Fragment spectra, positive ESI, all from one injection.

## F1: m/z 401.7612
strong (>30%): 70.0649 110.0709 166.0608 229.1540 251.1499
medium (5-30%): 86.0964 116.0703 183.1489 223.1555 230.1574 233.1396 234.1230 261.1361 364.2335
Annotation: Small ions: 116.0703 C5H10NO2+, 110.0709 C5H8N3+, 86.0964 C5H12N+, 70.0649 C4H8N+. Often a marker: 110.0709 (histidine immonium), 86.0964 (leucine or isoleucine immonium), 70.0649 (proline immonium); isomers are possible. No formula scored well. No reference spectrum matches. RT = 6.9 min

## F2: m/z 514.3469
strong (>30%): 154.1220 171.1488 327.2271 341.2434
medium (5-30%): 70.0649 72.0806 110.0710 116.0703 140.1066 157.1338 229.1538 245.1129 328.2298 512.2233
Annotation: Best ion formula, uncertain: C26H48N3O7+. This scan alone may not settle the call. Confidence 0.78. RT = 6.9 min.
Fragment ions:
70.0649 C4H8N+
72.0806 C4H10N+
110.0710 C5H8N3+
116.0703 C5H10NO2+
140.1066 C8H14NO+
154.1220 C9H16NO+
157.1338 C8H17N2O+
171.1488 C9H19N2O+
229.1538 C11H21N2O3+
245.1129 C10H17N2O5+
327.2271 C17H31N2O4+
341.2434 C18H33N2O4+

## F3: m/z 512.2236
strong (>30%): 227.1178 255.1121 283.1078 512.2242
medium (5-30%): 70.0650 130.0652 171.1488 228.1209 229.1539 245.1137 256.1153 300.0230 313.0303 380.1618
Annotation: Small ions: 130.0652 C9H8N+, 70.0650 C4H8N+. Often a marker: 130.0652 (indole methylene), 70.0650 (proline immonium); isomers are possible. No formula scored well. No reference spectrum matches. RT = 7.0 min

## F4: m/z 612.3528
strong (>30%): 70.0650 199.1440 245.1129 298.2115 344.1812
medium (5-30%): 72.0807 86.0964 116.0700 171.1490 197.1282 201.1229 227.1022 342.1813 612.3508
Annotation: Small ions: 116.0700 C5H10NO2+, 86.0964 C5H12N+, 72.0807 C4H10N+, 70.0650 C4H8N+. Often a marker: 86.0964 (leucine or isoleucine immonium), 70.0650 (proline immonium); isomers are possible. No formula scored well. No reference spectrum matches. RT = 7.1 min

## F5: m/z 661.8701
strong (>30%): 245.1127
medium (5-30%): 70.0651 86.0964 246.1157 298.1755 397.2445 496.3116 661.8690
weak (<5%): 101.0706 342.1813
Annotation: Small ions: 86.0964 C5H12N+, 70.0651 C4H8N+. No formula scored well. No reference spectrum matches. RT = 6.9 min

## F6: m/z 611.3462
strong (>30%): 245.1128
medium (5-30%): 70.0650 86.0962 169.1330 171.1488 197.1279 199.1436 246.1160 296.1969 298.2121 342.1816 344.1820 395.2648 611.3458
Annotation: Small ions: 86.0962 C5H12N+, 70.0650 C4H8N+. Often a marker: 70.0650 (proline immonium); isomers are possible. No formula scored well. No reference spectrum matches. RT = 7.0 min

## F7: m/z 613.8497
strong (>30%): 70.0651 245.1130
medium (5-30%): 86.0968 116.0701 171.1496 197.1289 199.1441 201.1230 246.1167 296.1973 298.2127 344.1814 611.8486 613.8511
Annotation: Small ions: 171.1496 C9H19N2O+, 116.0701 C5H10NO2+, 86.0968 C5H12N+, 70.0651 C4H8N+. Often a marker: 70.0651 (proline immonium); isomers are possible. No formula scored well. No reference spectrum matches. RT = 7.0 min

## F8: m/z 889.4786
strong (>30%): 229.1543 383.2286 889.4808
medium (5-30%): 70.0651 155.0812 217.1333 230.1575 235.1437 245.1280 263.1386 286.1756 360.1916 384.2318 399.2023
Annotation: [M+H]+ of C46H64N8O10; a weak lead is CCC(C)C(NC(=O)C1CCCN1C(=O)CNC(=O)C1CCCN1C(=O)C(Cc1ccccc1)NC(=O)C1CCCN1C(=O)C(Cc1ccc(O)cc1)NC(=O)C(N)C(C)C)C(=O)O or something close to it. Likely class: Carboxylic acids and derivatives. Confidence 0.51. RT = 6.8 min.
Structure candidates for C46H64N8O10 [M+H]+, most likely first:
CCC(C)C(NC(=O)C1CCCN1C(=O)CNC(=O)C1CCCN1C(=O)C(Cc1ccccc1)NC(=O)C1CCCN1C(=O)C(Cc1ccc(O)cc1)NC(=O)C(N)C(C)C)C(=O)O: 0.38
none of these: 0.62
Fragment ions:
70.0651 C4H8N+
155.0812 C7H11N2O2+
217.1333 C13H17N2O+
229.1543 C11H21N2O3+
235.1437 C13H19N2O2+
245.1280 C14H17N2O2+
263.1386 C14H19N2O3+
889.4808 precursor

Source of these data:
Source: Burkholderia cenocepacia
Instrument: impact II
Medium: M9 minimal medium
Extract: C18 SPE
Strain: J2315
Method: positive mode, impact II
Data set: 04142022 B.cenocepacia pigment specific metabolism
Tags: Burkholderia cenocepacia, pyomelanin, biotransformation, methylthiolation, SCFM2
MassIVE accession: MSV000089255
